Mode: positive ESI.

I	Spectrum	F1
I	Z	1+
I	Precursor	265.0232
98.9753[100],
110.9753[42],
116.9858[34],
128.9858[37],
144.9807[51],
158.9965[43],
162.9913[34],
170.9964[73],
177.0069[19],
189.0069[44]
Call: Probably not a sample metabolite as such: calcium adduct ion, CaC7H13O8+. Retention 0.3 min.

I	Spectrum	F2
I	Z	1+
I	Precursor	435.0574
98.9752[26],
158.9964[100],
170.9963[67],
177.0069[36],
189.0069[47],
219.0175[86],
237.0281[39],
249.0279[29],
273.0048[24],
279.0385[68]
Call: Reads as metal adduct ion. Retention 0.3 min.

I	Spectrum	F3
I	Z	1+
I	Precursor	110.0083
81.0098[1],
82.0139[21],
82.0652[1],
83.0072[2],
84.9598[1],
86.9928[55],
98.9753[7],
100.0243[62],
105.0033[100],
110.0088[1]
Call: Probably not a sample metabolite as such: magnesium adduct ion, MgC3H4NO2+. Retention 0.3 min.

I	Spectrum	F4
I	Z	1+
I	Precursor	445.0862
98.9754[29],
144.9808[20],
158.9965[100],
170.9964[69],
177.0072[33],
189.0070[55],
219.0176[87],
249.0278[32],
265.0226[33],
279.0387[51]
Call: Losses from the precursor: C6H12O6 to 265.0226. Tentative formulas, best first: C11H27O14P2+ (100% of fragment height). Retention 0.3 min.

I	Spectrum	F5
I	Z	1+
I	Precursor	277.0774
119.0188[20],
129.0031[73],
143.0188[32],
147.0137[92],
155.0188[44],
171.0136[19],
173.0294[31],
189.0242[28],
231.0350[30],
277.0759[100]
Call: Losses from the precursor: C2H6O to 231.0350. Retention 0.4 min.

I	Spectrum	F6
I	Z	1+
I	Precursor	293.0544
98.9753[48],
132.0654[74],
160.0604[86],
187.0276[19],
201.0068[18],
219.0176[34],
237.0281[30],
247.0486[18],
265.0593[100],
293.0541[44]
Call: Probably not a sample metabolite as such: calcium adduct ion, CaC9H17O8+. Retention 0.4 min.

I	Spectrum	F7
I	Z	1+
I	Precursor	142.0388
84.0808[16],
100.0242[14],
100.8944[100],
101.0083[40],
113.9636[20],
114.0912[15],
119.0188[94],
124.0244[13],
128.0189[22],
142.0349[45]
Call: Not annotated. Retention 0.4 min.

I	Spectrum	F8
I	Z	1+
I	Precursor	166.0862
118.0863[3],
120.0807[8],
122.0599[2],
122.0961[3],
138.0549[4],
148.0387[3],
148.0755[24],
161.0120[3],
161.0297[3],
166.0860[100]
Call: Ion C9H12NO2+, likely [M+H]+ of C9H11NO2; structure open. Retention 0.4 min.
Assigned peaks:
- 120.0807: C8H10N+ (CH2O2 lost)
- 122.0599: C7H8NO+ (C2H4O lost)
- 122.0961: C8H12N+ (CO2 lost)
- 138.0549: C7H8NO2+ (C2H4 lost)
- 148.0755: C9H10NO+ (H2O lost)
- 166.0860: C9H12NO2+ (precursor)

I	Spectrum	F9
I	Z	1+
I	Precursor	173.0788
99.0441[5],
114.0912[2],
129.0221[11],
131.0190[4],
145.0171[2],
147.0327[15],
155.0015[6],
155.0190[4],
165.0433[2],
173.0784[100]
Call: Tentative composition C6H14NaO4+. This ion alone may not settle the call. Retention 0.4 min.

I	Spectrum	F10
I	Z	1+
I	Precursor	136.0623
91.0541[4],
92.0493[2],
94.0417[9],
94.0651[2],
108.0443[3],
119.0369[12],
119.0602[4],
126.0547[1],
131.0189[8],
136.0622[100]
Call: Ion formula C5H6N5+; adduct and structure open. This scan alone may not settle the call. Retention 0.4 min.

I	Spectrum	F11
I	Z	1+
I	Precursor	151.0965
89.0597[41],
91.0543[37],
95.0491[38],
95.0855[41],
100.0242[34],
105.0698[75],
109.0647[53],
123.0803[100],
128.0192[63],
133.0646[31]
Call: Tentative composition C6H15O4+. Much of the strong signal is not assigned to this ion. Retention 0.5 min.

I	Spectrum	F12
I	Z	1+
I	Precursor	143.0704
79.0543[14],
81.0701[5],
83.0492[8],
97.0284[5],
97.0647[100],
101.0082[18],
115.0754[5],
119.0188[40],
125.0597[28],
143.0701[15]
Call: Ion C7H11O3+, likely [M+H]+ of C7H10O3; structure open. Retention 0.5 min.
Assigned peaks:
- 79.0543: C6H7+ (CH2O2 + H2O lost)
- 81.0701: C6H9+ (CH2O3 lost)
- 83.0492: C5H7O+ (C2H4O2 lost)
- 97.0284: C5H5O2+ (C2H6O lost)
- 97.0647: C6H9O+ (CH2O2 lost)
- 115.0754: C6H11O2+ (CO lost)
- 125.0597: C7H9O2+ (H2O lost)
- 143.0701: C7H11O3+ (precursor)

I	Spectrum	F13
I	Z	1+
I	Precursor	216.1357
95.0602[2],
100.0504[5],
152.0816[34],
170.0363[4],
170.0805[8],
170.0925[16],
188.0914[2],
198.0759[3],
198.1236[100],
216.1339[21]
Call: By mass alone: 100.0504 C3H6N3O+. Retention 0.5 min.

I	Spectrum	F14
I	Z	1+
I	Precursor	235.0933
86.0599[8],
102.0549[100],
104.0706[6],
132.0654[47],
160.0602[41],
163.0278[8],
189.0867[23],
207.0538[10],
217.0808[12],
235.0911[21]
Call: Tentatively Ethylenediaminetriacetic acid, O=C(O)CNCCN(CC(=O)O)CC(=O)O (C8H14N2O6, [M+H]+). Likely class: Carboxylic acids and derivatives. Retention 0.5 min.
Candidates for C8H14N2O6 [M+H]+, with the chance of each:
- Ethylenediaminetriacetic acid, O=C(O)CNCCN(CC(=O)O)CC(=O)O, p=0.69
- not listed, p=0.31
Assigned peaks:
- 86.0599: C4H8NO+ (C4H7NO5 lost)
- 102.0549: C4H8NO2+ (C4H7NO4 lost)
- 104.0706: C4H10NO2+ (C4H5NO4 lost)
- 132.0654: C5H10NO3+ (C3H5NO3 lost)
- 160.0602: C6H10NO4+ (C2H5NO2 lost)
- 189.0867: C7H13N2O4+ (CH2O2 lost)
- 217.0808: C8H13N2O5+ (H2O lost)
- 235.0911: C8H15N2O6+ (precursor)

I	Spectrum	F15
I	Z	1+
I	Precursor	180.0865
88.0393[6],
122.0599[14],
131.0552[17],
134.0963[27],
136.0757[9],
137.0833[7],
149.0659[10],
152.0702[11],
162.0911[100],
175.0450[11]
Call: Ion formula C6H14NO5+; adduct and structure open. This scan alone may not settle the call. Retention 0.5 min.

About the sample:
Source given for the study: Homo sapiens
Instrument: Q Exactive
This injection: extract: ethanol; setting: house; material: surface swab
Project: Homechem LCMS data
